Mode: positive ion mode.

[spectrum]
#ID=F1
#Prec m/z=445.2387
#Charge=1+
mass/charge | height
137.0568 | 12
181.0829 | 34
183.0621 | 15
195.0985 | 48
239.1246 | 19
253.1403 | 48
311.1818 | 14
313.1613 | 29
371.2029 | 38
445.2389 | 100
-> Ion formula probably C20H38NaO9+. (p = 0.69). Eluted at 4.4 min.
Annotated peaks: 137.0568: C6H10NaO2+; 181.0829: C8H14NaO3+; 183.0621: C7H12NaO4+; 195.0985: C9H16NaO3+; 239.1246: C11H20NaO4+; 253.1403: C12H22NaO4+; 311.1818: C15H28NaO5+; 313.1613: C14H26NaO6+; 371.2029: C17H32NaO7+; 445.2389: C20H38NaO9+ precursor

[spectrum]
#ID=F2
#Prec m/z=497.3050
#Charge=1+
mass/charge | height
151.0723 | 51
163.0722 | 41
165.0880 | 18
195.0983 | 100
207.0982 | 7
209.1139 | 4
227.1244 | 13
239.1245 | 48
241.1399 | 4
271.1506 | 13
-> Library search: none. Candidate ion formulas, none certain: C25H46NaO8+ (100% of fragment height). Eluted at 4.5 min.

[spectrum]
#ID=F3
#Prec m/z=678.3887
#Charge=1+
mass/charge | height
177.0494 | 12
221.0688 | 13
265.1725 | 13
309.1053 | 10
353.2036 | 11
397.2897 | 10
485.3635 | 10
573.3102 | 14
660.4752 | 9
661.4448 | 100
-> The ion is C29H60NO16+. This scan alone may not settle the call. Much of the strong signal is not assigned to this ion. Eluted at 4.5 min.

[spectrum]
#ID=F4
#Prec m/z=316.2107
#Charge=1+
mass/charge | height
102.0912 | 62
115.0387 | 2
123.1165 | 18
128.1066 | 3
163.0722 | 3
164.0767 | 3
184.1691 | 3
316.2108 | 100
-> Ion C16H30NO5+, likely [M+H]+ of C16H29NO5; structure open. Class: Fatty Acyls. (p = 0.89). Eluted at 4.6 min.
Annotated peaks: 102.0912: C5H12NO+; 123.1165: C9H15+; 128.1066: C7H14NO+; 184.1691: C11H22NO+; 316.2108: C16H30NO5+ precursor
Possible structures for C16H29NO5 [M+H]+ (probability): 11% COC(=O)CCC(=O)OCCN1C(C)(C)CC(O)CC1(C)C; 3% CC1(C)CC(OC(=O)CCCC(=O)O)CC(C)(C)N1CCO (in silico); 3% COC(=O)CCC(=O)OC1CC(C)(C)N(CCO)C(C)(C)C1 (in silico); 83% not listed

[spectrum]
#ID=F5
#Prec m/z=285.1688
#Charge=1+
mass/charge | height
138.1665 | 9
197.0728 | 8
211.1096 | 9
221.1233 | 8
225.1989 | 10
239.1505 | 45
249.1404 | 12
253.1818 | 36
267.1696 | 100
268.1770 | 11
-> Ion formula probably C15H25O5+. This scan alone may not settle the call. Much of the strong signal is not assigned to this ion. Eluted at 4.7 min.

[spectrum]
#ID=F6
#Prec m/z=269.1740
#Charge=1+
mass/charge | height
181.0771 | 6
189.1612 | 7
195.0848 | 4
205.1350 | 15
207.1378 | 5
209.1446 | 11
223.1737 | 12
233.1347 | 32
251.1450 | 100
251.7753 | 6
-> The ion is C15H25O4+. This scan alone may not settle the call. Much of the strong signal is not assigned to this ion. Eluted at 4.7 min.

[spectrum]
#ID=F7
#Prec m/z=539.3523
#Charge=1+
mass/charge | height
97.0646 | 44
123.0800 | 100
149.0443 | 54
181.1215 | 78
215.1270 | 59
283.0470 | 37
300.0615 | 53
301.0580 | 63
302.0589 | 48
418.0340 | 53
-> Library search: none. Formula: undetermined. Small ions: 97.0646 C6H9O+. Eluted at 4.7 min.

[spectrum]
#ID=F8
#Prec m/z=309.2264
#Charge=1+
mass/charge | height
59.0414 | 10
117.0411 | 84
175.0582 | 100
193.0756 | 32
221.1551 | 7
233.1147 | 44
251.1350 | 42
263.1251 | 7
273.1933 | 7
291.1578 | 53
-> Ion formula probably C15H33O6+. This scan alone may not settle the call. Much of the strong signal is not assigned to this ion. Eluted at 4.8 min.

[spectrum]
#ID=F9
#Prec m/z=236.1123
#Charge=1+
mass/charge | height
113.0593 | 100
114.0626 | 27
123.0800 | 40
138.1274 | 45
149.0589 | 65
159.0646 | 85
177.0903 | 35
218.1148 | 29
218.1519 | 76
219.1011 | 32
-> Ion formula probably C9H18NO6+. This scan alone may not settle the call. Eluted at 4.9 min.

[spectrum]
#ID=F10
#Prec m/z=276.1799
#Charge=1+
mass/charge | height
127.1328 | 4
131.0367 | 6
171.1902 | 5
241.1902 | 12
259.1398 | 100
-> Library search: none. Candidate ion formulas, none certain: C13H26NO5+ (32% of fragment height). Eluted at 4.9 min.

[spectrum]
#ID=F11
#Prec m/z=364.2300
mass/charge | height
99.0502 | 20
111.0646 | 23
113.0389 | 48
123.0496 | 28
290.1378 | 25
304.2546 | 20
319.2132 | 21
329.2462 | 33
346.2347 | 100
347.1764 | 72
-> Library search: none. Formula: undetermined. Small ions: 113.0389 C9H5+. Eluted at 4.9 min.

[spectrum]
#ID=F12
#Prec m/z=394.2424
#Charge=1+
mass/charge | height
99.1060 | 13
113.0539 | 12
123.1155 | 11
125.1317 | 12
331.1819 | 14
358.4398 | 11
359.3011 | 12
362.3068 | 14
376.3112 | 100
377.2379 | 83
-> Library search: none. Formula: undetermined. Small ions: 125.1317 C9H17+. Eluted at 5.0 min.

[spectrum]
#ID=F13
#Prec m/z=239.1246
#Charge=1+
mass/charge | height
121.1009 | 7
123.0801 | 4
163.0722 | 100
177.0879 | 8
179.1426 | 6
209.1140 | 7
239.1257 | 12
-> Ion formula probably C11H20NaO4+. The call may need more than this one scan. (p = 0.70). Eluted at 5.1 min.
Annotated peaks: 121.1009: C9H13+; 163.0722: C8H12NaO2+; 177.0879: C9H14NaO2+; 209.1140: C10H18NaO3+; 239.1257: C11H20NaO4+ precursor

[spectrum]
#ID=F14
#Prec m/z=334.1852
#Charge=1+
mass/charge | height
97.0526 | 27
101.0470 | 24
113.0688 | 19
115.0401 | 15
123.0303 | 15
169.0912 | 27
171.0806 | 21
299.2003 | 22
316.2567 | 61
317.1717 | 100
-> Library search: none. Formula: undetermined. Eluted at 5.2 min.

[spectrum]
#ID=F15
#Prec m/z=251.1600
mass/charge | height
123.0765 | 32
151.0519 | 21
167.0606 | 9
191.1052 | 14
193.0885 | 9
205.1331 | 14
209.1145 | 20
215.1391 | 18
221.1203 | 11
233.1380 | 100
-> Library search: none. Formula: undetermined. Mass differences fit 2 H2O to 215.1391, C3H6 to 209.1145. Eluted at 5.3 min.

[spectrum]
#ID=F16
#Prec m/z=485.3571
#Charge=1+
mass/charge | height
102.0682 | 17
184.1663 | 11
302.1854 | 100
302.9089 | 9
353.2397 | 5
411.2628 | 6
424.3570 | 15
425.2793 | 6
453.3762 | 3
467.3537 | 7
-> The ion is C26H49N2O6+. This scan alone may not settle the call. Eluted at 5.3 min.

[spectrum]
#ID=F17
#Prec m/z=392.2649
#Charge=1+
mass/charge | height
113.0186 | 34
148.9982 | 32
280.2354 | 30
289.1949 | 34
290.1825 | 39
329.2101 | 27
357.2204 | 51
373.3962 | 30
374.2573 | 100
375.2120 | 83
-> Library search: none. Formula: undetermined. Eluted at 5.4 min.

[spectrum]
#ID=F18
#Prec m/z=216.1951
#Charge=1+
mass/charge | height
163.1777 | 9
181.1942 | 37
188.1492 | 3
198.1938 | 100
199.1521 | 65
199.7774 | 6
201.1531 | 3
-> Ion formula probably C12H26NO2+. Much of the strong signal is not assigned to this ion. Eluted at 5.5 min.

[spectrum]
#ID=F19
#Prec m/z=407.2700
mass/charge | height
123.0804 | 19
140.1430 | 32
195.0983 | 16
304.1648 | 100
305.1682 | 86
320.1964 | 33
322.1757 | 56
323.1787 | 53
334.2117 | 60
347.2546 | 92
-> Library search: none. Formula: undetermined. Small ions: 140.1430 C9H18N+, 123.0804 C8H11O+. Eluted at 5.5 min.

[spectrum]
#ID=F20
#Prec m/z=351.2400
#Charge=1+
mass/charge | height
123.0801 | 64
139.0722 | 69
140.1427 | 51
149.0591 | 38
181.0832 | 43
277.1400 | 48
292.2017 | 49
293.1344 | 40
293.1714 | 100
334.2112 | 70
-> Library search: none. Formula: undetermined. Small ions: 140.1427 C9H18N+. Eluted at 5.5 min.

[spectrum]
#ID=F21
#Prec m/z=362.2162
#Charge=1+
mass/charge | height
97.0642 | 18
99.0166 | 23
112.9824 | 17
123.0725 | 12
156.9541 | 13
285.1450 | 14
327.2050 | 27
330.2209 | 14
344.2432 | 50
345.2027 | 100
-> Ion formula probably C17H32NO7+. This scan alone may not settle the call. Much of the strong signal is not assigned to this ion. Eluted at 5.6 min.

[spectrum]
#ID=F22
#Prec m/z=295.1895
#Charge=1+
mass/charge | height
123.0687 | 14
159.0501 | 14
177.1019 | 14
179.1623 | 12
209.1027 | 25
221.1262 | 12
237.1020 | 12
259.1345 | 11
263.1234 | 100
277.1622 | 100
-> The ion is C17H27O4+. This scan alone may not settle the call. Much of the strong signal is not assigned to this ion. Eluted at 5.6 min.

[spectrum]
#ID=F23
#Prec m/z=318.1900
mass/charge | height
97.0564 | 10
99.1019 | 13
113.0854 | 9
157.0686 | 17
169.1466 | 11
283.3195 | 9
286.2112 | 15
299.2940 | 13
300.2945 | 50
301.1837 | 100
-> The ion is C15H28NO6+. This scan alone may not settle the call. Much of the strong signal is not assigned to this ion. Eluted at 5.8 min.

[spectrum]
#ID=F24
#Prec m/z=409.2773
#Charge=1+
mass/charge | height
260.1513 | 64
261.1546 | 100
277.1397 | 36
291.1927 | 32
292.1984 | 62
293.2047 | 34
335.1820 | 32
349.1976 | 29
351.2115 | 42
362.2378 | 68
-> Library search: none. Formula: undetermined. Eluted at 5.9 min.

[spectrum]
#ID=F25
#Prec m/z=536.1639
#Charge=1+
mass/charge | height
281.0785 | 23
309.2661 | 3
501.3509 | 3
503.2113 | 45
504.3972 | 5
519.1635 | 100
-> Likely siloxane background ion. This scan alone may not settle the call. (p = 0.93). Eluted at 5.9 min.

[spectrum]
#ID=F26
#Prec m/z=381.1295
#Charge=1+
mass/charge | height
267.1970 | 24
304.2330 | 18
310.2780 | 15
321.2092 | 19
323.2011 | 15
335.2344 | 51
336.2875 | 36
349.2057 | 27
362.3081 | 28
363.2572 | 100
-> Ion formula probably C20H22NaO6+. Much of the strong signal is not assigned to this ion. Eluted at 6.0 min.

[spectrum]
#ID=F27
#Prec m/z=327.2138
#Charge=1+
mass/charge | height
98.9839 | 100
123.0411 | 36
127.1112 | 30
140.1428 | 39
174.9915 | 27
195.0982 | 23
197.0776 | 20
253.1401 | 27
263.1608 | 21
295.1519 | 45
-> Ion formula probably C18H31O5+. The call may need more than this one scan. Eluted at 6.0 min.

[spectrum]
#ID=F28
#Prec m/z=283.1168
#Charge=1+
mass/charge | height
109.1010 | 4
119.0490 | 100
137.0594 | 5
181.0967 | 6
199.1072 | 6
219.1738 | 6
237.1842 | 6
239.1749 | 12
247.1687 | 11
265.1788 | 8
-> Ion C14H19O6+, likely [M+H]+ of C14H18O6; structure open. (p = 0.80). Eluted at 6.1 min.
Annotated peaks: 119.0490: C8H7O+; 137.0594: C8H9O2+

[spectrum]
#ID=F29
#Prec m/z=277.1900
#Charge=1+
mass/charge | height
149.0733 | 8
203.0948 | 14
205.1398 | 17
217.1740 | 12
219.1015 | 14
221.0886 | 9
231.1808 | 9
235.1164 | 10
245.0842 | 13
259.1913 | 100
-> Ion formula probably C16H25N2O2+. This scan alone may not settle the call. Much of the strong signal is not assigned to this ion. Eluted at 6.2 min.

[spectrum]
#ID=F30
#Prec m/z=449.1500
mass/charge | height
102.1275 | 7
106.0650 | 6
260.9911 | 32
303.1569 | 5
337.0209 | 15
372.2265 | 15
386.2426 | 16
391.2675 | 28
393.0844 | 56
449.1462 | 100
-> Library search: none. Formula: undetermined. Small ions: 106.0650 C7H8N+, 102.1275 C6H16N+. Eluted at 6.2 min.

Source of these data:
Sample origin: Homo sapiens
Acquired on: LTQ Orbitrap Velos
This injection: treatment: mock infection (control); time: 0 h; method: lipidomics LC-MS/MS, HSST3 column, positive mode; material: primary lung fibroblasts
Dataset: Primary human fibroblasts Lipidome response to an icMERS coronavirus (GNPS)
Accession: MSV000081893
